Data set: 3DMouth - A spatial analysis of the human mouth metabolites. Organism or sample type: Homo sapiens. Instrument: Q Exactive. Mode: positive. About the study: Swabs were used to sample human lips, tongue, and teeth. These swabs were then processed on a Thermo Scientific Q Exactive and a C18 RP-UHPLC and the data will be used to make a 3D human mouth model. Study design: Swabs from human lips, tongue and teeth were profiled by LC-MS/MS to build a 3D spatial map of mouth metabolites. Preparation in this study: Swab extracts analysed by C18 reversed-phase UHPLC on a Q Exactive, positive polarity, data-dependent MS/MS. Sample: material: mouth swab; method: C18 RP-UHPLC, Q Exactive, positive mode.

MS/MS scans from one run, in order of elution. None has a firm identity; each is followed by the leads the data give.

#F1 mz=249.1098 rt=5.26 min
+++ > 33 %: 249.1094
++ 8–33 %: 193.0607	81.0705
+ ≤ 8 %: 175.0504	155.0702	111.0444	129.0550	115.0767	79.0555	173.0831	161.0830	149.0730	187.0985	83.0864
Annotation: Ion C12H18NaO4+, likely [M+Na]+ of C12H18O4; structure open. Estimated probability 0.89.
Peak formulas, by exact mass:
- m/z 249.1094 precursor
- m/z 187.0985 C9H15O4+ (C3H3Na lost)
- m/z 161.0830 C7H13O4+ (C5H5Na lost)
- m/z 129.0550 C6H9O3+
- m/z 115.0767 C6H11O2+
- m/z 111.0444 C6H7O2+
- m/z 83.0864 C6H11+
- m/z 81.0705 C6H9+
- m/z 79.0555 C6H7+

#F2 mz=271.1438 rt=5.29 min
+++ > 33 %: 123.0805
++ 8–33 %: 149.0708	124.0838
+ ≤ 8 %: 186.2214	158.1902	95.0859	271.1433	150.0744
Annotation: Ion C16H19N2O2+, likely [M+H]+ of C16H18N2O2; structure open. Estimated probability 0.80.
Peak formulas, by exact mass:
- m/z 271.1433 precursor
- m/z 149.0708 C8H9N2O+
- m/z 123.0805 C8H11O+

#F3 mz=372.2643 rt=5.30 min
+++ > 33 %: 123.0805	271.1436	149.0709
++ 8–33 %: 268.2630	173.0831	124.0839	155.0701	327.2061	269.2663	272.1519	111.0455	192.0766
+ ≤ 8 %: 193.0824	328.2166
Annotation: Mass differences fit C2H7N to 327.2061. Tentative formulas, best first: C22H34N3O2+ (79% of fragment height). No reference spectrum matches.
